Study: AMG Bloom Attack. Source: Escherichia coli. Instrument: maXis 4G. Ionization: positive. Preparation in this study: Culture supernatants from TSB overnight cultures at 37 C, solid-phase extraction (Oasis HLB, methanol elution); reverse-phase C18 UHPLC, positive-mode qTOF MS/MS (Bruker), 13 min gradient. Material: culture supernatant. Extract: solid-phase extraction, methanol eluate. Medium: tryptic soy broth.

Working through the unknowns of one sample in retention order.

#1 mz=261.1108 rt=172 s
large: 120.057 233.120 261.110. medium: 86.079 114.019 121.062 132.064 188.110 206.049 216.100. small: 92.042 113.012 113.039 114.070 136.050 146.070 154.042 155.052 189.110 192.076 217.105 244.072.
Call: Fragments with one fitting formula: 114.019 C4H4NO3+.

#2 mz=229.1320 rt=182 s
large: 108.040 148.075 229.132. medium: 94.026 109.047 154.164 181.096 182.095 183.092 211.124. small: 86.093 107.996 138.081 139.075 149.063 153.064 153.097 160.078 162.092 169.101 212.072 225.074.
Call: Best ion formula, uncertain: C14H17N2O+. A better scan would help confirm this.

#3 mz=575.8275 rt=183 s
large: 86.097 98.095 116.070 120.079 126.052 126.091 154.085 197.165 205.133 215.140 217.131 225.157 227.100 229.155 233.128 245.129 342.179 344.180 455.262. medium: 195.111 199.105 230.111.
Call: Fragments with one fitting formula: 116.070 C5H10NO2+, 98.095 C6H12N+, 86.097 C5H12N+. Possible markers: 86.097 (leucine or isoleucine immonium).

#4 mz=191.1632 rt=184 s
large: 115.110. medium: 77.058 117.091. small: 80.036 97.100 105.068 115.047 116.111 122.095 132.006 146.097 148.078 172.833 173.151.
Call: Ion C10H23O3+, likely [M+H]+ of C10H22O3; structure open.

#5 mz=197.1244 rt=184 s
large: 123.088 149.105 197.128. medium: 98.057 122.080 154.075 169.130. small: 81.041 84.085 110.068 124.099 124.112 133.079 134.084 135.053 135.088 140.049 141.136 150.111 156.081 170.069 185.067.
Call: Mass differences fit CO to 169.130. Fragments with one fitting formula: 124.112 C8H14N+, 122.080 C4H12NO3+.

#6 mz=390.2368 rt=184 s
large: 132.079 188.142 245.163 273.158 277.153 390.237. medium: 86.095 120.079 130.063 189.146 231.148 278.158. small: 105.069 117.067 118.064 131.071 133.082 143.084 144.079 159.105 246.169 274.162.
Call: Best ion formula, uncertain: C21H32N3O4+.

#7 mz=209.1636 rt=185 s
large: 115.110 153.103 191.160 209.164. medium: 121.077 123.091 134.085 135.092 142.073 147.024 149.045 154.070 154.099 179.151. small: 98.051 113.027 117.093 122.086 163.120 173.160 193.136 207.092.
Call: Mass differences fit CH2O to 179.151. Ion C12H21N2O+, likely [M+H]+ of C12H20N2O; structure open. A better scan would help confirm this.
Candidates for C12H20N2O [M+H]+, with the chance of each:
  Cc1cc(N(C)CC(C)C)c(CO)cn1 0.08
  [4-[butyl(methyl)amino]-6-methyl-3-pyridinyl]methanol, CCCCN(C)c1cc(C)ncc1CO 0.03
  not listed 0.89

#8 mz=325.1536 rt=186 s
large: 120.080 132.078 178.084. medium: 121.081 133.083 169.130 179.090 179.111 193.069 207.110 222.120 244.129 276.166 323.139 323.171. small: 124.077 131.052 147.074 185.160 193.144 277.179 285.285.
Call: Ion C19H21N2O3+, likely [M+H]+ of C19H20N2O3; structure open. A better scan would help confirm this.

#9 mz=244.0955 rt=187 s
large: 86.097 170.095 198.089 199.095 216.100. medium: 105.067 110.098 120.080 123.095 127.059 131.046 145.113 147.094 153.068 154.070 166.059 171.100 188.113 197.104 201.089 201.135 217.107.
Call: Mass differences fit CO to 216.100, CH2O2 to 198.089, C2H2O3 to 170.095. Best ion formula, uncertain: C14H14NO3+.

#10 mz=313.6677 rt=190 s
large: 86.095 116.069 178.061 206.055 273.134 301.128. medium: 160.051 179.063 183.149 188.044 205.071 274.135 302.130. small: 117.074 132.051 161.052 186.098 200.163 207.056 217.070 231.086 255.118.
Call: Fragments with one fitting formula: 86.095 C5H12N+. Possible markers: 86.095 (leucine or isoleucine immonium).

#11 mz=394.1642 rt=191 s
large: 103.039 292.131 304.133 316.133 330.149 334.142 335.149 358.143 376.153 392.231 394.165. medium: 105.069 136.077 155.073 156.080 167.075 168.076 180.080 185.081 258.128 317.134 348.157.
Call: Mass differences fit H2O to 376.153, 2 H2O to 358.143, C2H4O2 to 334.142, CH2O2 + H2O to 330.149. Best ion formula, uncertain: C23H24NO5+.

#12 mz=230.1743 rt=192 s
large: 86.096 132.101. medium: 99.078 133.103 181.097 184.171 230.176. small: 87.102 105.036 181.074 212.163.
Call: Ion C12H24NO3+, likely [M+H]+ of C12H23NO3; structure open. Likely class: Carboxylic acids and derivatives. A better scan would help confirm this.

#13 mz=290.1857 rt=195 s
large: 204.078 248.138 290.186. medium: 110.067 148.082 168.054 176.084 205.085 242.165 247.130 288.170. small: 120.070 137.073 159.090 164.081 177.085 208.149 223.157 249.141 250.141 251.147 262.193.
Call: Mass differences fit C3H6 to 248.138. Ion C16H24N3O2+, likely [M+H]+ of C16H23N3O2; structure open.

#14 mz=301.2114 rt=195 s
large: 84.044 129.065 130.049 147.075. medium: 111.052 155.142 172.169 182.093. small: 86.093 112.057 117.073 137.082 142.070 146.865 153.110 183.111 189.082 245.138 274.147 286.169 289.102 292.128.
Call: Mass differences fit C5H7NO3 to 172.169. [M+H]+ of C15H28N2O4; probably Gln-C10:0, CCCCCCCCCC(=O)NC(CCC(N)=O)C(=O)O or a near isomer.
Candidates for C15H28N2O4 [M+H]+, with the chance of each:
  Gln-C10:0, CCCCCCCCCC(=O)NC(CCC(N)=O)C(=O)O 0.22
  not listed 0.78

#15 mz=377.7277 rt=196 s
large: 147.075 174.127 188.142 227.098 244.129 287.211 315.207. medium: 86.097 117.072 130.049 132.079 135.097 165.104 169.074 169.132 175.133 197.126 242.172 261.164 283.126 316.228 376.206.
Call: Fragments with one fitting formula: 174.127 C12H16N+, 86.097 C5H12N+.

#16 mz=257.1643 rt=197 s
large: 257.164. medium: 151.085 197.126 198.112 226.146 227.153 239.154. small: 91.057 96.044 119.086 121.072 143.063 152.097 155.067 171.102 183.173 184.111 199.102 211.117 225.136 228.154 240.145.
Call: Mass differences fit H2O to 239.154, CH2O to 227.153, CH4O to 225.136. Best ion formula, uncertain: C16H21N2O+. A better scan would help confirm this.

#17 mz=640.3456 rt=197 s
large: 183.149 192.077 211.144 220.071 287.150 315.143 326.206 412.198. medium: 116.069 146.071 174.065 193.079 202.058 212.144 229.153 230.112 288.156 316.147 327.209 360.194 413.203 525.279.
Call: Ion C32H46N7O7+, likely [M+H]+ of C32H45N7O7; structure open. Likely class: Carboxylic acids and derivatives.

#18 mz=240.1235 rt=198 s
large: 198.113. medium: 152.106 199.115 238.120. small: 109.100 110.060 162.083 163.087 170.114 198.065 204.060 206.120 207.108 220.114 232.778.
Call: Mass differences fit C2H2O to 198.113. Ion C12H18NO4+, likely [M+H]+ of C12H17NO4; structure open. A better scan would help confirm this.

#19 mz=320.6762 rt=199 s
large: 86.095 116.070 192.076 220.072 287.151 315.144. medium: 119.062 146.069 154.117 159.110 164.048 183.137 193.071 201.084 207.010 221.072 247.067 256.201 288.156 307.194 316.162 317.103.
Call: Fragments with one fitting formula: 116.070 C5H10NO2+, 86.095 C5H12N+. Possible markers: 86.095 (leucine or isoleucine immonium).

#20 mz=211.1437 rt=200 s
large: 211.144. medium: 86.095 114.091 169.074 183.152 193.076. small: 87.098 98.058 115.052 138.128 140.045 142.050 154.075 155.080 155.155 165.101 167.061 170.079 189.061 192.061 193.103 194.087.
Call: Tentatively Cyclo(proline-leucine), CC(C)CC1NC(=O)C2CCCN2C1=O or a related isomer (C11H18N2O2, [M+H]+). Likely class: Carboxylic acids and derivatives.
Candidates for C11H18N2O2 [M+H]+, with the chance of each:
  Cyclo(proline-leucine), CC(C)CC1NC(=O)C2CCCN2C1=O 0.58
  CCCCC1NC(=O)C2CCCN2C1=O 0.05
  not listed 0.37

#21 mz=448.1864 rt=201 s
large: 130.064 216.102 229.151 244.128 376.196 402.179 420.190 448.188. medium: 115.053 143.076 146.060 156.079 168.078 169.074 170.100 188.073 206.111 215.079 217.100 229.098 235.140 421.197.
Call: Mass differences fit CO to 420.190, CH2O2 to 402.179. Best ion formula, uncertain: C25H26N3O5+. A better scan would help confirm this.

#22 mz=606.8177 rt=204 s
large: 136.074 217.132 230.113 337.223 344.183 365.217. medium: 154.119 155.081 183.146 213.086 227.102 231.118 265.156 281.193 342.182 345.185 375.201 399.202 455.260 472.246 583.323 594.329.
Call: Not annotated.
